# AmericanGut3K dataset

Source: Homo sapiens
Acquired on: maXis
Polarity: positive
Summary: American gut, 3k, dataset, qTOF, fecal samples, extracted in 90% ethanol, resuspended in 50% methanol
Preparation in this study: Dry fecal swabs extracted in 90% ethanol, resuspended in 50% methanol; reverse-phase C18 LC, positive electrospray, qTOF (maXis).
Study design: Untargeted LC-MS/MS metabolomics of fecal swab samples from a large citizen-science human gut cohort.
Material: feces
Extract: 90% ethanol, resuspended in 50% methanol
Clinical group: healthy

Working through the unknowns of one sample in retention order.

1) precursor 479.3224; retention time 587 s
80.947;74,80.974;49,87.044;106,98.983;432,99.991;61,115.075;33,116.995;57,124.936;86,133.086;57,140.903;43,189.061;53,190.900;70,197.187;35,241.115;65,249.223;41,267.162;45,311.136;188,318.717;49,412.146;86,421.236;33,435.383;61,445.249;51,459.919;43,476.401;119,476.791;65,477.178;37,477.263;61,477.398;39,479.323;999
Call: Fragments with one fitting formula: 87.044 C4H7O2+. No formula scored well. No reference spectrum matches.

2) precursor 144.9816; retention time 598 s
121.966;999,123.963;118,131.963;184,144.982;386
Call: Reads as inorganic or metal-containing ion.

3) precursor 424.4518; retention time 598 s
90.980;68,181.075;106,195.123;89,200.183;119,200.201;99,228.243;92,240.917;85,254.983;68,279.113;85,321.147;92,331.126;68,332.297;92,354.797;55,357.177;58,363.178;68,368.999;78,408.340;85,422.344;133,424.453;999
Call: Best ion formula, uncertain: C28H58NO+. A better scan would help confirm this.

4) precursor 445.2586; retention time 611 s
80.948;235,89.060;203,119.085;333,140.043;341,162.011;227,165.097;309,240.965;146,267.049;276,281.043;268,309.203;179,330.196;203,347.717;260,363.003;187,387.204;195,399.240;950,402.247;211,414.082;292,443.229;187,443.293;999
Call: Fragments with one fitting formula: 119.085 C9H11+, 89.060 C4H9O2+. No formula scored well. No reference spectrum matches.

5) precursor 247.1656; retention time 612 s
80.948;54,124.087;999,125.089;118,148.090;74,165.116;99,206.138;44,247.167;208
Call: Ion formula C11H23N2O4+; adduct and structure open. A better scan would help confirm this.

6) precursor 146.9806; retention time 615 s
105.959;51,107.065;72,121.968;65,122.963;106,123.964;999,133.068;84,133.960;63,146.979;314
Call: Reads as inorganic or metal-containing ion.

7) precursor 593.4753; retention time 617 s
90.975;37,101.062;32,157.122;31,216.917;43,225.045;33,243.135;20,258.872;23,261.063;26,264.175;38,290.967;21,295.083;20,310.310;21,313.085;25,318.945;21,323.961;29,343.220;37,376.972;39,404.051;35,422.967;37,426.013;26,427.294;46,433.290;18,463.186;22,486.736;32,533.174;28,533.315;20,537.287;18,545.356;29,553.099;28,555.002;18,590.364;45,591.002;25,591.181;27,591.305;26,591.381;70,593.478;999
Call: Best ion formula, uncertain: C36H65O6+. A better scan would help confirm this.

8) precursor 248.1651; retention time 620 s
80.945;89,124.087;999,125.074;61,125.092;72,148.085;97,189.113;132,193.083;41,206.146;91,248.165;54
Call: Candidate ion formulas, none certain: C15H22NO2+ (28% of fragment height). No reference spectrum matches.

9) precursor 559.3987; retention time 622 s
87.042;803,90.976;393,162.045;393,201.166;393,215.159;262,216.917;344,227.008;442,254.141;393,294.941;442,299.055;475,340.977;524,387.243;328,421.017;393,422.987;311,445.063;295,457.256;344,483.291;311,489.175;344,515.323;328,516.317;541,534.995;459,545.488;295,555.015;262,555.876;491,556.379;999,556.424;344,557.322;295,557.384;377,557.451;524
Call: Best ion formula, uncertain: C34H55O6+.

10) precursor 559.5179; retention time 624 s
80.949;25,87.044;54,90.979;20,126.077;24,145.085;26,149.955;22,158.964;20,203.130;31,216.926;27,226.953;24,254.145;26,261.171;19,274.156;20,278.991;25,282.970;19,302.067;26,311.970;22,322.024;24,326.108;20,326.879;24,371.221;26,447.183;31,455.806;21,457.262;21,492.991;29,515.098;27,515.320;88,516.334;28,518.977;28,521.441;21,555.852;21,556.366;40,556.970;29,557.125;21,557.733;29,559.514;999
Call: Best ion formula, uncertain: C34H68N2NaO2+. This ion alone may not settle the call.

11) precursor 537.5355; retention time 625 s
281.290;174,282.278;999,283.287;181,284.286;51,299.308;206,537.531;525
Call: Best ion formula, uncertain: C34H69N2O2+. A better scan would help confirm this.
Ranked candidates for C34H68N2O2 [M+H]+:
N-[2-(hexadecanoylamino)ethyl]hexadecanamide, CCCCCCCCCCCCCCCC(=O)NCCNC(=O)CCCCCCCCCCCCCCC 0.28
2-hexyl-N-[2-(2-hexyldecanoylamino)ethyl]decanamide, CCCCCCCCC(CCCCCC)C(=O)NCCNC(=O)C(CCCCCC)CCCCCCCC 0.04
not listed 0.68

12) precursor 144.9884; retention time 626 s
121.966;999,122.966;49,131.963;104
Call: Reads as inorganic or metal-containing ion.

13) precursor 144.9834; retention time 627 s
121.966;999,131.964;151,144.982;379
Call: Reads as inorganic or metal-containing ion.
